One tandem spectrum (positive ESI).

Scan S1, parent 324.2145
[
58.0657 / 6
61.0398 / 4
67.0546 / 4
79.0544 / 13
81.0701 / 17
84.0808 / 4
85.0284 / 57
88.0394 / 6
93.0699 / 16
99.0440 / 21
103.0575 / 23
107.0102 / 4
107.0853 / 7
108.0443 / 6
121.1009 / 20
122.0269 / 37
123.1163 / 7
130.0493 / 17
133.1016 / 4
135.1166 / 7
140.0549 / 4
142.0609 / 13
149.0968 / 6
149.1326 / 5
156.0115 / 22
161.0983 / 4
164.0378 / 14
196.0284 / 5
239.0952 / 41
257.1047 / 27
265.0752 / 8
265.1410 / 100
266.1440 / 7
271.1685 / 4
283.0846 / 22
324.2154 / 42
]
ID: Probably CAR 9:0, C16H31NO4, as [M+Na]+. A better scan would help confirm this. (p = 0.73). Observed at 242 s.
Annotated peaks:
m/z 58.0657 C3H8N+
m/z 67.0546 C5H7+
m/z 79.0544 C6H7+
m/z 81.0701 C6H9+
m/z 85.0284 C4H5O2+
m/z 88.0394 C3H6NO2+
m/z 93.0699 C7H9+
m/z 99.0440 C5H7O2+
m/z 107.0102 C4H4NaO2+
m/z 107.0853 C8H11+
m/z 108.0443 C6H6NO+
m/z 121.1009 C9H13+
m/z 123.1163 C9H15+
m/z 130.0493 C5H8NO3+
m/z 135.1166 C10H15+
m/z 149.0968 C10H13O+
m/z 149.1326 C11H17+
m/z 265.1410 C13H22NaO4+
m/z 324.2154 C16H31NNaO4+ precursor

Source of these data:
Organism or sample type: Homo sapiens
MS platform: Q Exactive
Preparation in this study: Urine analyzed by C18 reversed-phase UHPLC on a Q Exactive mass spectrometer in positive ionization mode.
Material: urine
Method: C18 RP-UHPLC positive mode, Q Exactive
Clinical group: type 1 diabetes
Data set: SEED Grants - - Urine
MassIVE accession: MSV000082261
